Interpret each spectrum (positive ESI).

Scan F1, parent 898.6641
{"mz_values": [69.071, 81.071, 86.097, 88.113, 91.934, 95.086, 146.982, 184.074, 839.586, 898.667], "intensity_values": [14, 24, 54, 21, 17, 14, 37, 100, 17, 47], "ion": ["C5H9+", "C6H9+", "C5H12N+", "C5H14N+", "", "C7H11+", "C2H5NaO4P+", "", "", "C52H94NNaO7P+ precursor"]}
Call: Tentative composition C52H94NNaO7P+. Another ion of the same compound would help confirm this. Elutes at 845 s.

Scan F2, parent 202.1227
{"mz_values": [173.084, 174.092, 175.095, 202.123], "intensity_values": [1, 41, 3, 100], "ion": ["", "C11H12NO+ (C2H4 lost)", "", "C13H16NO+ precursor"]}
Call: Tentatively 6-ethoxy-2,4-dimethylquinoline, CCOc1ccc2nc(C)cc(C)c2c1 (C13H15NO, [M+H]+). Class: Quinolines and derivatives. Elutes at 813 s.
Candidates for C13H15NO [M+H]+, with the chance of each: 0.67 6-ethoxy-2,4-dimethylquinoline, CCOc1ccc2nc(C)cc(C)c2c1 | 0.33 not listed

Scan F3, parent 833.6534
{"mz_values": [59.061, 71.074, 86.097, 125.000, 146.982, 184.074, 185.077, 650.588, 774.576, 833.657], "intensity_values": [7, 4, 34, 9, 18, 100, 10, 16, 6, 16], "ion": ["C2H7N2+", "", "C5H12N+", "", "", "", "", "", "C44H82NNaO6P+ (C3H9N lost)", "C47H91N2NaO6P+ precursor"]}
Call: Tentative composition C47H91N2NaO6P+. Elutes at 829 s.

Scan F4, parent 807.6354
{"mz_values": [59.061, 86.097, 88.113, 125.000, 146.982, 184.074, 185.077, 624.570, 748.566, 807.639], "intensity_values": [100, 37, 8, 8, 28, 84, 9, 27, 9, 26], "ion": ["C2H7N2+", "C5H12N+", "C5H14N+", "", "", "", "", "", "C42H80NNaO6P+ (C3H9N lost)", "C45H89N2NaO6P+ precursor"]}
Call: Ion C45H89N2NaO6P+, likely [M+Na]+ of C45H89N2O6P; structure open. Elutes at 826 s.

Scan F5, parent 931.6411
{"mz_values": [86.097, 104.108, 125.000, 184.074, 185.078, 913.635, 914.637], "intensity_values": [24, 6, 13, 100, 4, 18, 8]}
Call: Losses from the precursor: H2O to 913.635. Fragments with one fitting formula: 104.108 C5H14NO+, 86.097 C5H12N+. No formula scored well. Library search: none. Elutes at 814 s.

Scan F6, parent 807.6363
{"mz_values": [59.061, 86.097, 125.000, 146.982, 184.074, 624.573, 807.647], "intensity_values": [100, 14, 4, 11, 52, 5, 5], "ion": ["C2H7N2+", "C5H12N+", "", "", "", "", "C45H89N2NaO6P+ precursor"]}
Call: Ion C45H89N2NaO6P+, likely [M+Na]+ of C45H89N2O6P; structure open. Elutes at 836 s.

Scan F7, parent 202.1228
{"mz_values": [173.084, 174.092, 175.095, 202.123], "intensity_values": [1, 44, 4, 100], "ion": ["", "C11H12NO+ (C2H4 lost)", "", "C13H16NO+ precursor"]}
Call: Tentatively 6-ethoxy-2,4-dimethylquinoline, CCOc1ccc2nc(C)cc(C)c2c1 (C13H15NO, [M+H]+). Elutes at 822 s.
Candidates for C13H15NO [M+H]+, with the chance of each: 0.67 6-ethoxy-2,4-dimethylquinoline, CCOc1ccc2nc(C)cc(C)c2c1 | 0.33 not listed

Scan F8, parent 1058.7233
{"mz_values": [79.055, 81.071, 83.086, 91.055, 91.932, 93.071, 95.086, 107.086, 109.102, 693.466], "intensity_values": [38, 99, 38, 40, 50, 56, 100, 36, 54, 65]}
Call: Fragments with one fitting formula: 109.102 C8H13+, 107.086 C8H11+, 95.086 C7H11+, 93.071 C7H9+, 91.055 C7H7+, 83.086 C6H11+, 81.071 C6H9+, 79.055 C6H7+. No formula scored well. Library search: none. Elutes at 832 s.

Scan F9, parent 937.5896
{"mz_values": [71.074, 86.097, 104.108, 125.000, 184.074, 185.077, 878.695, 918.589, 919.584, 920.582], "intensity_values": [3, 26, 5, 14, 100, 9, 5, 3, 17, 6], "ion": ["", "C5H12N+", "C5H14NO+", "", "", "", "", "", "C50H84N2O11P+ (H2O lost)", ""]}
Call: Tentative composition C50H86N2O12P+. Class: Glycerophospholipids. Elutes at 842 s.

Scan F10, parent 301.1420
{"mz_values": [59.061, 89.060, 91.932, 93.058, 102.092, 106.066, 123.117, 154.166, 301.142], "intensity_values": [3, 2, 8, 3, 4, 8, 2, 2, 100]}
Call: Fragments with one fitting formula: 106.066 C7H8N+, 89.060 C4H9O2+, 59.061 C2H7N2+. No formula scored well. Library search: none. Elutes at 818 s.

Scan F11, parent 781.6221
{"mz_values": [86.097, 125.000, 146.982, 184.074, 262.254, 598.555, 599.561, 722.547, 723.556, 781.623], "intensity_values": [71, 11, 58, 100, 32, 59, 13, 30, 10, 67], "ion": ["C5H12N+", "", "", "", "", "", "", "C40H78NNaO6P+ (C3H9N lost)", "", "C43H87N2NaO6P+ precursor"]}
Call: Tentative composition C43H87N2NaO6P+. Elutes at 817 s.

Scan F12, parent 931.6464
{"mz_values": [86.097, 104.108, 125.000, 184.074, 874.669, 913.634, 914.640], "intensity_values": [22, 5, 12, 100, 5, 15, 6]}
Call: Fragments with one fitting formula: 104.108 C5H14NO+, 86.097 C5H12N+. No formula scored well. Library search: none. Elutes at 824 s.

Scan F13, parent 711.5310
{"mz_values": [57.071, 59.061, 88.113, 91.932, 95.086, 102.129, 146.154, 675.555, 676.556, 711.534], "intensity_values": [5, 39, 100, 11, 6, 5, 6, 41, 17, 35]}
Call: Tentative composition C41H76O7P+. Another ion of the same compound would help confirm this. Much of the strong signal is not assigned to this ion. Elutes at 829 s.

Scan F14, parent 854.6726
{"mz_values": [86.097, 125.000, 184.074, 185.077, 796.623, 797.627], "intensity_values": [17, 9, 100, 3, 13, 5], "ion": ["C5H12N+", "C2H6O4P+", "", "", "C46H87NO7P+ (C3H6O lost)", ""]}
Call: Tentative composition C49H93NO8P+. Elutes at 813 s.

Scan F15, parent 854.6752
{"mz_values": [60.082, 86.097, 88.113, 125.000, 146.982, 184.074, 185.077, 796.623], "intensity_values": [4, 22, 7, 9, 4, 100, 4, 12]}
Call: Fragments with one fitting formula: 88.113 C5H14N+, 86.097 C5H12N+. No formula scored well. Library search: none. Elutes at 822 s.

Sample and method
Sample origin: Homo sapiens
Acquired on: Q-Exactive
Preparation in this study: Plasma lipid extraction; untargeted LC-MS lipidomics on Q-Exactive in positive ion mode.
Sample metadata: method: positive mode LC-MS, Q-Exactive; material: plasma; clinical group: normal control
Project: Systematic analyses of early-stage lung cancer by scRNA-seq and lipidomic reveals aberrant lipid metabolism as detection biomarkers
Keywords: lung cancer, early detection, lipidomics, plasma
